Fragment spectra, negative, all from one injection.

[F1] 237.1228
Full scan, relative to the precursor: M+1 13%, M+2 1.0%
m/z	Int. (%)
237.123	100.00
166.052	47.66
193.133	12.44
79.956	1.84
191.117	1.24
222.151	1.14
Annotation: Best ion formula, uncertain: C12H17N2O3-. This scan alone may not settle the call. RT 34 s. Energy setting: 35.

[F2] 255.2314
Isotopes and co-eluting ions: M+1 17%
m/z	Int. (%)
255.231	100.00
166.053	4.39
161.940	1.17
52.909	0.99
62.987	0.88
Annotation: Best ion formula, uncertain: C16H31O2-. RT 30 s. Energy setting: 35.

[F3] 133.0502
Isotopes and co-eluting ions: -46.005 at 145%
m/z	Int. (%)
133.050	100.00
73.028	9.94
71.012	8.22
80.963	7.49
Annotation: Best ion formula, uncertain: C5H9O4-. RT 77 s. Energy setting: 35.

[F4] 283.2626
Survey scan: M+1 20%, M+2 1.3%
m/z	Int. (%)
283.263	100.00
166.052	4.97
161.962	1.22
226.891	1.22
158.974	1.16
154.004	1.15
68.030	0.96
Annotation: Best ion formula, uncertain: C18H35O2-. RT 17 s. Energy setting: 35.

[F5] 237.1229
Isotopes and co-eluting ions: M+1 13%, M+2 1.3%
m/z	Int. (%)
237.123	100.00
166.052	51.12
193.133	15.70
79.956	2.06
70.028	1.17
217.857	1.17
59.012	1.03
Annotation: Best ion formula, uncertain: C12H17N2O3-. This scan alone may not settle the call. RT 57 s. Energy setting: 35.

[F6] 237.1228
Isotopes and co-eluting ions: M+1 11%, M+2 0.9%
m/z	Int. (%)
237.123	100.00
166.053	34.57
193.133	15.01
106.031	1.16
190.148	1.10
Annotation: Best ion formula, uncertain: C12H17N2O3-. This scan alone may not settle the call. RT 81 s. Energy setting: 35.

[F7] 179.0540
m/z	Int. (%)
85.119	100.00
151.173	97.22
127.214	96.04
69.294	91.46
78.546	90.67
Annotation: Best ion formula, uncertain: C6H11O6-. Another ion of the same compound would help confirm this. Some main peaks are unassigned, so the spectrum may be mixed. The spectrum may be mixed. RT 37 s. Energy setting: 35.

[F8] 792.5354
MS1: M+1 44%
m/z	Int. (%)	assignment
255.231	100.00	C16H31O2-
253.216	89.31	C16H29O2-
124.999	51.27
78.957	23.83
227.200	13.90	C14H27O2-
281.247	12.94	C18H33O2-
152.994	10.27
179.010	9.08
163.015	7.87
181.025	2.53
122.983	2.50
Annotation: Tentatively CCCCCCCCCCCCCCCC(=O)OCC(COP(=O)(O)OCCNC(=O)OCCOC)OC(=O)CCCCCCCCCCCCCCC or a related isomer (C41H80NO11P, [M-H]-). RT 87 s. Energy setting: 35.
Candidates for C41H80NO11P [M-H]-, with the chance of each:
- 51% CCCCCCCCCCCCCCCC(=O)OCC(COP(=O)(O)OCCNC(=O)OCCOC)OC(=O)CCCCCCCCCCCCCCC
- 49% not listed

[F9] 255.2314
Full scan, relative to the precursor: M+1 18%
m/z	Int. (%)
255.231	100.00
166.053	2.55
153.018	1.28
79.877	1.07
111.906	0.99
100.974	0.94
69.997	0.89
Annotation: Best ion formula, uncertain: C16H31O2-. RT 77 s. Energy setting: 35.

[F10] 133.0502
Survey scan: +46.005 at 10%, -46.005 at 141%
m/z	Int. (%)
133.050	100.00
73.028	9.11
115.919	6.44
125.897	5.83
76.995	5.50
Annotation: Best ion formula, uncertain: C5H9O4-. RT 54 s. Energy setting: 35.

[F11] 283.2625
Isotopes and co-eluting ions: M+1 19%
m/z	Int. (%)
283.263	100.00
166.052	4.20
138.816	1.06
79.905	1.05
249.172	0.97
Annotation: Best ion formula, uncertain: C18H35O2-. RT 44 s. Energy setting: 35.

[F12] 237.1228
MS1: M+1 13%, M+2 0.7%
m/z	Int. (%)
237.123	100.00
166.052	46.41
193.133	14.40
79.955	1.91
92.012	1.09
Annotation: Best ion formula, uncertain: C12H17N2O3-. This scan alone may not settle the call. RT 10 s. Energy setting: 35.

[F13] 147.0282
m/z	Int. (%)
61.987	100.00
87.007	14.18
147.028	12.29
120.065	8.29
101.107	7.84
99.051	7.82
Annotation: Best ion formula, uncertain: C5H7O5-. This scan alone may not settle the call. Some main peaks are unassigned, so the spectrum may be mixed. The spectrum may be mixed. RT 67 s. Energy setting: 35.

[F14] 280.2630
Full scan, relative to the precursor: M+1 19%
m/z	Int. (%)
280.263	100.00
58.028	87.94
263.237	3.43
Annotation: The ion is C18H34NO-. RT 89 s. Energy setting: 35.

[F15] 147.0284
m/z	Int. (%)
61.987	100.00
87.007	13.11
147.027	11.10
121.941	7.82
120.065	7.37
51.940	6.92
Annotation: Best ion formula, uncertain: C5H7O5-. This scan alone may not settle the call. Some main peaks are unassigned, so the spectrum may be mixed. The spectrum may be mixed. RT 43 s. Energy setting: 35.

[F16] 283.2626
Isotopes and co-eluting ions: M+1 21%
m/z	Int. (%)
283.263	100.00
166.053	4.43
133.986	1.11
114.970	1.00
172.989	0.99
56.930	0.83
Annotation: Best ion formula, uncertain: C18H35O2-. RT 67 s. Energy setting: 35.

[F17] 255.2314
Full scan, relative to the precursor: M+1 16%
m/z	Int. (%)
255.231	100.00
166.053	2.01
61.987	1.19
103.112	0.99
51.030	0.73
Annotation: The ion is C16H31O2-. RT 53 s. Energy setting: 35.

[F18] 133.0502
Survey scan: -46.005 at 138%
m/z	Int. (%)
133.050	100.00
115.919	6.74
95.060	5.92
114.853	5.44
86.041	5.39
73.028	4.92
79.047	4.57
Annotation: Best ion formula, uncertain: C5H9O4-. RT 30 s. Energy setting: 35.

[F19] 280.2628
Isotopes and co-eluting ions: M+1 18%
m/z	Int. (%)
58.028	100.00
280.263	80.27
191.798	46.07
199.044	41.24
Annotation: Best ion formula, uncertain: C18H34NO-. Some main peaks are unassigned, so the spectrum may be mixed. RT 27 s. Energy setting: 35.

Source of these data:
Source: Mus musculus
Acquired on: Thermo Q Exactive Orbitrap
Genotype: wild type dam
Health: normal pregnancy (euglycemic)
Treatment: 13C-glucose infusion of dam for 3 hours
Material: fetal brain
Time: embryonic day 15
Run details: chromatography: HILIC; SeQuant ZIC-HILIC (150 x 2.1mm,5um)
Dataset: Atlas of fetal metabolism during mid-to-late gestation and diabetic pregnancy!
